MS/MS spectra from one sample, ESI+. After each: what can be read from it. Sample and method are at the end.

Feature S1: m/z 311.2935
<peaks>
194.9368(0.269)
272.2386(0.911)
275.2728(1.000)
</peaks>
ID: Best ion formula, uncertain: C20H39O2+. A better scan would help confirm this. RT = 421 s

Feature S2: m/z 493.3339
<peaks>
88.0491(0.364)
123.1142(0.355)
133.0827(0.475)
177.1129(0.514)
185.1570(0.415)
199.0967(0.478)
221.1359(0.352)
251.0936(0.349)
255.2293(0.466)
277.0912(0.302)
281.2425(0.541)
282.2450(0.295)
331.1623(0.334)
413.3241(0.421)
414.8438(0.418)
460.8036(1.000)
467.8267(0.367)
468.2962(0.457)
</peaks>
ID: Not annotated. RT = 428 s

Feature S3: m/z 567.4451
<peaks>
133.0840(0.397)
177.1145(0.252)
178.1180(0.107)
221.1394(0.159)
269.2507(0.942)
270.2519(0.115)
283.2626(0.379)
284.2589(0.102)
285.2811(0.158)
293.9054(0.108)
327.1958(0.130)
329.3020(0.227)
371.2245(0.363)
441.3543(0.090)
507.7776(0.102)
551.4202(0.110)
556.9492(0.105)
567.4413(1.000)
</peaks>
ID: Best ion formula, uncertain: C30H63O9+. This ion alone may not settle the call. RT = 438 s.
Assigned peaks: 567.4413 precursor; 551.4202 C29H59O9+; 371.2245 C16H35O9+; 329.3020 C20H41O3+; 285.2811 C18H37O2+; 283.2626 C18H35O2+; 269.2507 C17H33O2+; 221.1394 C10H21O5+

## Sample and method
Species: Homo sapiens
MS platform: maXis
Study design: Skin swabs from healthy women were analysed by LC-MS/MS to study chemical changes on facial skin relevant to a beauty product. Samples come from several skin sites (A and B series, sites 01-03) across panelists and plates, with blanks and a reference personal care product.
Run details: material: facial skin swab; clinical group: healthy; extract: ethanol-water 1:1; method: C18 reverse phase, ESI positive, maXis
Data set: Shiseido skin samples
Tags: skin, beauty products
